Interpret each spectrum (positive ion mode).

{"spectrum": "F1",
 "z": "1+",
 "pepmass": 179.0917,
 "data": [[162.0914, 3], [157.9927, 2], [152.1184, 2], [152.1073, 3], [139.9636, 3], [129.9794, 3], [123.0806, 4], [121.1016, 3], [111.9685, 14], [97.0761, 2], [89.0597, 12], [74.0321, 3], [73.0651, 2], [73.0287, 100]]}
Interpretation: [M+H]+ of C7H14O5; best candidate, uncertain: 2-[2-(2-hydroxyethoxy)ethoxy]ethyl formate, O=COCCOCCOCCO. It comes off at 3.4 min.
Assigned peaks: 73.0287 C3H5O2+ | 89.0597 C4H9O2+
Chance of each structure for C7H14O5 [M+H]+: 2-[2-(2-hydroxyethoxy)ethoxy]ethyl formate, O=COCCOCCOCCO, p=0.51 | not listed, p=0.49

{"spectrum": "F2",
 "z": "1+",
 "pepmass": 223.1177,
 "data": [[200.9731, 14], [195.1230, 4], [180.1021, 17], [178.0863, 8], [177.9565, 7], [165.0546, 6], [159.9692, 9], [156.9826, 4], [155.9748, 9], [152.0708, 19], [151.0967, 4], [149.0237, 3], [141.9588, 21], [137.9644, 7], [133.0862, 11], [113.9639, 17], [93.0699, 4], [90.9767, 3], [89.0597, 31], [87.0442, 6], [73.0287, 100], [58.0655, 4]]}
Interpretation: Likely 2-[2-[2-(2-hydroxyethoxy)ethoxy]ethoxy]ethyl formate, O=COCCOCCOCCOCCO (C9H18O6, [M+H]+). Likely class: Carboxylic acids and derivatives. It comes off at 3.2 min.
Assigned peaks: 73.0287 C3H5O2+ | 87.0442 C4H7O2+ | 89.0597 C4H9O2+ from *CCOCCO | 133.0862 C6H13O3+ from *CCOCCOCCO | 151.0967 C6H15O4+
Chance of each structure for C9H18O6 [M+H]+: 2-[2-[2-(2-hydroxyethoxy)ethoxy]ethoxy]ethyl formate, O=COCCOCCOCCOCCO, p=0.75 | not listed, p=0.25

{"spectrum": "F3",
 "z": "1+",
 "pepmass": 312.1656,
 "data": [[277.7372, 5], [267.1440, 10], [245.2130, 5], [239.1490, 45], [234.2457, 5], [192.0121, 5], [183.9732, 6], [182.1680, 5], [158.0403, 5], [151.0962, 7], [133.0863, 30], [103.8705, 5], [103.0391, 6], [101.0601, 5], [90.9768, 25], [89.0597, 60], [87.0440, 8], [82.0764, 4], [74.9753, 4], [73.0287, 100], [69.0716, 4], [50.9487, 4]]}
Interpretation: Ion C12H26NO8+, likely [M+NH4]+ of C12H22O8; structure open. Likely class: Carboxylic acids and derivatives. It comes off at 3.4 min.
Assigned peaks: 73.0287 C3H5O2+ | 87.0440 C4H7O2+ | 89.0597 C4H9O2+ | 101.0601 C5H9O2+ | 103.0391 C4H7O3+ | 133.0863 C6H13O3+ | 151.0962 C6H15O4+ | 239.1490 C10H23O6+ | 267.1440 C11H23O7+
Chance of each structure for C12H22O8 [M+NH4]+: O=COCCOCCOCCOCCOCCOC=O (in silico), p=0.18 | not listed, p=0.82

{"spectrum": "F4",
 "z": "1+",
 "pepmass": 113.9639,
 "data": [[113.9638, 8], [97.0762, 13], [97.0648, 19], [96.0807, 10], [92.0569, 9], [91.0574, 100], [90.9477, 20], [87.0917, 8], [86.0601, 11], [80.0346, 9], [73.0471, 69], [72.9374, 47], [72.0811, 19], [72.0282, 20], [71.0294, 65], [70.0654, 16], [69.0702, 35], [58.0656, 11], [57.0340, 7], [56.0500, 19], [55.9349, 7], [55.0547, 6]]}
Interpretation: No confident match or formula. It comes off at 3.2 min.

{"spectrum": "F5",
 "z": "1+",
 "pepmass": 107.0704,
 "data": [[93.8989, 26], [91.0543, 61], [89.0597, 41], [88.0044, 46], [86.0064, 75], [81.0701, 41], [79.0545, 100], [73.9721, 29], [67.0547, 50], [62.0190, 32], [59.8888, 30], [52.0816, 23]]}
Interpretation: Best ion formula, uncertain: C4H11O3+. Much of the strong signal is not assigned to this ion. It comes off at 3.4 min.

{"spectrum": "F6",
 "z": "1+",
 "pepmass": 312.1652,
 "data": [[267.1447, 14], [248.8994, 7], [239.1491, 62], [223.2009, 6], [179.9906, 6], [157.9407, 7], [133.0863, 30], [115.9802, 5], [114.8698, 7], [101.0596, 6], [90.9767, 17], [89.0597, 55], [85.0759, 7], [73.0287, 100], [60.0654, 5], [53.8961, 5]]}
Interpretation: Ion C12H26NO8+, likely [M+NH4]+ of C12H22O8; structure open. Likely class: Carboxylic acids and derivatives. It comes off at 3.2 min.
Assigned peaks: 73.0287 C3H5O2+ | 89.0597 C4H9O2+ | 101.0596 C5H9O2+ | 133.0863 C6H13O3+ | 239.1491 C10H23O6+ | 267.1447 C11H23O7+
Chance of each structure for C12H22O8 [M+NH4]+: O=COCCOCCOCCOCCOCCOC=O (in silico), p=0.18 | not listed, p=0.82

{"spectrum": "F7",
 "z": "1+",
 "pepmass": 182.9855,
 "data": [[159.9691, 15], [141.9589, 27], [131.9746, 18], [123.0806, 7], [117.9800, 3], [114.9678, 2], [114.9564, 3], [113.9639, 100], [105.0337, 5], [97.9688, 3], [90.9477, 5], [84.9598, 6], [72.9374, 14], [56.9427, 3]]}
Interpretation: Reads as inorganic or metal-containing ion. It comes off at 3.3 min.

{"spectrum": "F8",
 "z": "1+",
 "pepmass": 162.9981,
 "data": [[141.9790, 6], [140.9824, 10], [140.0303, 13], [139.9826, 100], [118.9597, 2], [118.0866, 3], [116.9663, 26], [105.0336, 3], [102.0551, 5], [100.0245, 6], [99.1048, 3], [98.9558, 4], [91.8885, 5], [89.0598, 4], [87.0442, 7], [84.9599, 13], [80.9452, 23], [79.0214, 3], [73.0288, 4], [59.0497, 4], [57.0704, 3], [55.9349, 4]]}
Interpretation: Reads as inorganic or metal-containing ion. It comes off at 3.3 min.

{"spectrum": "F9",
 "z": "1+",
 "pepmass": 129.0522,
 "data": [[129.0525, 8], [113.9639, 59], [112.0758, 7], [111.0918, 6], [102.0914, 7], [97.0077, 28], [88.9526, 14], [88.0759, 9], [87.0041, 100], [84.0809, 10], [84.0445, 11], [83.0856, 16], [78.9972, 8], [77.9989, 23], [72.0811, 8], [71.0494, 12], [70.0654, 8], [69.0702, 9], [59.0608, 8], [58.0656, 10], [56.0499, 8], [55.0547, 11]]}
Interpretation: Ion C4H10NaO3+, likely [M+Na]+ of C4H10O3; structure open. Much of the strong signal is not assigned to this ion. It comes off at 3.2 min.

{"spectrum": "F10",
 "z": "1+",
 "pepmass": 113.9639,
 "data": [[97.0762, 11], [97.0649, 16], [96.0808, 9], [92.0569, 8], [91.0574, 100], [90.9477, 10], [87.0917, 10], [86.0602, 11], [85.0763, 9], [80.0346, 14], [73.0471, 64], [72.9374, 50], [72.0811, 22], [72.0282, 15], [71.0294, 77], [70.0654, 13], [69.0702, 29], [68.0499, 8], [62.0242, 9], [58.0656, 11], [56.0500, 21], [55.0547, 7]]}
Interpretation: Unassigned. It comes off at 3.4 min.

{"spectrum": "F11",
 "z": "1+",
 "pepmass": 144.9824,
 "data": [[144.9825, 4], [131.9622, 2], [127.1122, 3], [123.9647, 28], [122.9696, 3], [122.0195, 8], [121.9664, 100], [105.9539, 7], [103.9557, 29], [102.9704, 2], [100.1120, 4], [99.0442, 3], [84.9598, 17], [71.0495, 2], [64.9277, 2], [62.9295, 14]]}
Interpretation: Reads as inorganic or metal-containing ion. It comes off at 3.5 min.

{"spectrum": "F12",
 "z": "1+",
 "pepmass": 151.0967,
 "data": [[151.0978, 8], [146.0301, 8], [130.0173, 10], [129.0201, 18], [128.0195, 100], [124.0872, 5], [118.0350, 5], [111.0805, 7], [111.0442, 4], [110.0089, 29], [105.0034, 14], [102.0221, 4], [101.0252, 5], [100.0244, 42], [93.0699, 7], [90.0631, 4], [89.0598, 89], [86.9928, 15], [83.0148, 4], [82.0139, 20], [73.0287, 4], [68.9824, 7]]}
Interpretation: The ion is C6H15O4+. Much of the strong signal is not assigned to this ion. It comes off at 3.4 min.

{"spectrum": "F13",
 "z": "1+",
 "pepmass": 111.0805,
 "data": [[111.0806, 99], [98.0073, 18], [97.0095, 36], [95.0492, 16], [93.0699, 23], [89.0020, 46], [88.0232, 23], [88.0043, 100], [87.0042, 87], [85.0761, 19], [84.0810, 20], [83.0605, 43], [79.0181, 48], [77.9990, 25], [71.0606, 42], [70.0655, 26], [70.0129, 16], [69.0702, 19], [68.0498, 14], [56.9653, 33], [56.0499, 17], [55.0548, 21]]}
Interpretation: Losses from the precursor: H2O to 93.0699, C2H2O to 69.0702. Fragments with one fitting formula: 95.0492 C6H7O+, 93.0699 C7H9+, 83.0605 C4H7N2+, 71.0606 C3H7N2+, 70.0655 C4H8N+, 69.0702 C5H9+, 68.0498 C4H6N+, 56.0499 C3H6N+, 55.0548 C4H7+. It comes off at 3.5 min.

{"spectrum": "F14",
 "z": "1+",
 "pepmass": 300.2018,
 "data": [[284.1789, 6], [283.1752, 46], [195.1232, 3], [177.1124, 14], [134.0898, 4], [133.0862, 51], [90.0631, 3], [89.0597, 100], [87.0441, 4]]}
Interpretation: Likely Hexaethylene glycol, OCCOCCOCCOCCOCCOCCO (C12H26O7, [M+NH4]+). Likely class: Organooxygen compounds. It comes off at 3.3 min.
Assigned peaks: 89.0597 C4H9O2+ from *CCOCCO | 133.0862 C6H13O3+ from *CCOCCOCCO | 283.1752 C12H27O7+
Chance of each structure for C12H26O7 [M+NH4]+: Hexaethylene glycol, OCCOCCOCCOCCOCCOCCO, p=0.81 | not listed, p=0.19

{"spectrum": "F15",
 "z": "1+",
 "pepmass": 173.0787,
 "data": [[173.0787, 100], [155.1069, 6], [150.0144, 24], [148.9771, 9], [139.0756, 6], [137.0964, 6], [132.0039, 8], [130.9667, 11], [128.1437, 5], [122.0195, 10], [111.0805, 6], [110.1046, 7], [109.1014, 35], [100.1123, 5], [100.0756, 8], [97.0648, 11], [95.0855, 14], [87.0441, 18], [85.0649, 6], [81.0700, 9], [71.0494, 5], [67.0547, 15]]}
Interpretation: The ion at 87.0441 would be the monomer if this is a proton-bound dimer. Fragments with one fitting formula: 100.0756 C5H10NO+. It comes off at 3.3 min.

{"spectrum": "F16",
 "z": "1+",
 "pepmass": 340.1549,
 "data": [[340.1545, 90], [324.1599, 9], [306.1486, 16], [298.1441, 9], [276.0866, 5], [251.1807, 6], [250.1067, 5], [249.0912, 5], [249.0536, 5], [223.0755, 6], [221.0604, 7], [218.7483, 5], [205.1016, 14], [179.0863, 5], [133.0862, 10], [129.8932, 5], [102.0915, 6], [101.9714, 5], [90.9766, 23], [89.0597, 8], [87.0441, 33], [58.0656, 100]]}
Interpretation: Best ion formula, uncertain: C20H22NO4+. A better scan would help confirm this. It comes off at 3.5 min.
Assigned peaks: 58.0656 C3H8N+ | 87.0441 C4H7O2+ | 102.0915 C5H12NO+ | 179.0863 C14H11+ | 205.1016 C16H13+ | 221.0604 C15H9O2+ | 223.0755 C15H11O2+ | 249.0912 C17H13O2+ | 250.1067 C13H16NO4+ | 298.1441 C18H20NO3+ | 340.1545 C20H22NO4+ precursor
Chance of each structure for C20H21NO4 [M+H]+: COC1=CC=C2C3Cc4ccc(OC(C)=O)c5c4C2(CCN3C)C1O5, p=0.13 | COc1ccc2c3c1OC1C(OC(C)=O)=CC=C4C(C2)N(C)CCC431, p=0.08 | not listed, p=0.79

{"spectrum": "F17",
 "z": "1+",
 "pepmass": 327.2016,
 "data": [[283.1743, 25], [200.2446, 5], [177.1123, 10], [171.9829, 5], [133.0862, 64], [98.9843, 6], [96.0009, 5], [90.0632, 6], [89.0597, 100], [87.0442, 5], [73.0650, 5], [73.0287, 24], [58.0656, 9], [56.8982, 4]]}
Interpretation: Likely heptaethylene glycol, OCCOCCOCCOCCOCCOCCOCCO (C14H30O8, [M+H]+). Likely class: Organooxygen compounds. It comes off at 3.5 min.
Assigned peaks: 73.0287 C3H5O2+ | 73.0650 C4H9O+ | 87.0442 C4H7O2+ | 89.0597 C4H9O2+ from *CCOCCO | 133.0862 C6H13O3+ from *CCOCCOCCO | 177.1123 C8H17O4+ from *CCOCCOCCOCCO
Chance of each structure for C14H30O8 [M+H]+: heptaethylene glycol, OCCOCCOCCOCCOCCOCCOCCO, p=0.83 | not listed, p=0.17

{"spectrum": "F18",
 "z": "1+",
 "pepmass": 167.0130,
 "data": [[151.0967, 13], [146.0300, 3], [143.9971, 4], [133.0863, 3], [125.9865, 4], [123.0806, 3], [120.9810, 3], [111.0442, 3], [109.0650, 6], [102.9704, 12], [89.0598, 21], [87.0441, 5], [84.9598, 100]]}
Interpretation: Reads as inorganic or metal-containing ion. It comes off at 3.4 min.

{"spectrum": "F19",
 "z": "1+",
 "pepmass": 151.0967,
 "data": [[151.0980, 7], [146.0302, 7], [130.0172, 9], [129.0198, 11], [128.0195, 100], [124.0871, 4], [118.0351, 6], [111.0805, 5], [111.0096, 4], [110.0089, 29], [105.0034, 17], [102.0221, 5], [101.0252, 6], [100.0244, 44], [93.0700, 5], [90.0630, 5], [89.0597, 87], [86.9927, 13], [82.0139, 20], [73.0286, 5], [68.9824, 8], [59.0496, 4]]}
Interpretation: The ion is C6H15O4+. Much of the strong signal is not assigned to this ion. It comes off at 3.3 min.

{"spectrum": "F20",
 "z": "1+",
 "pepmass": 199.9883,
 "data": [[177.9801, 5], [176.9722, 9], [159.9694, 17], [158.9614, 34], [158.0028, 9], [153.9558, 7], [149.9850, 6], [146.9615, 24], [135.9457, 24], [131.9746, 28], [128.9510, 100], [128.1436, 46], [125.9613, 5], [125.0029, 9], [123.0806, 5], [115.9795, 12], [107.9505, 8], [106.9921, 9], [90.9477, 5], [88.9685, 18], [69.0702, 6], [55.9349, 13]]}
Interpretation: Reads as inorganic or metal-containing ion. It comes off at 3.2 min.

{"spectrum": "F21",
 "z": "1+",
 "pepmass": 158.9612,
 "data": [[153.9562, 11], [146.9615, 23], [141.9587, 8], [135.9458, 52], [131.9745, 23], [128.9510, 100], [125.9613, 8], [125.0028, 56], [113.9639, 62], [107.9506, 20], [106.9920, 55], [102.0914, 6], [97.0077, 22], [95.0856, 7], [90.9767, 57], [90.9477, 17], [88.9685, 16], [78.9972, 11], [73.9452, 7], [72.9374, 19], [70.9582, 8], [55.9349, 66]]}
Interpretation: Reads as inorganic or metal-containing ion. It comes off at 3.3 min.

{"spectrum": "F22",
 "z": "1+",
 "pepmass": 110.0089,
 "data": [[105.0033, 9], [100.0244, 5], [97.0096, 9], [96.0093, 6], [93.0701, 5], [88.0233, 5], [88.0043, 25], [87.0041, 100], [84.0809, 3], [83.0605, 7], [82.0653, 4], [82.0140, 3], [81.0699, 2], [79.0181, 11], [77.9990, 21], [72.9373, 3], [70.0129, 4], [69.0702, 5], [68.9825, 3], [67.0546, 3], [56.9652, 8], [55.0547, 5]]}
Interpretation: Likely magnesium adduct ion: MgC3H4NO2+. It comes off at 3.4 min.

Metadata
MS platform: Q Exactive
Study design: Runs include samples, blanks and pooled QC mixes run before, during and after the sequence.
Run type: pooled QC
Method: start of sequence
Data set: Laboratory UC Berkeley Metabolomics
MassIVE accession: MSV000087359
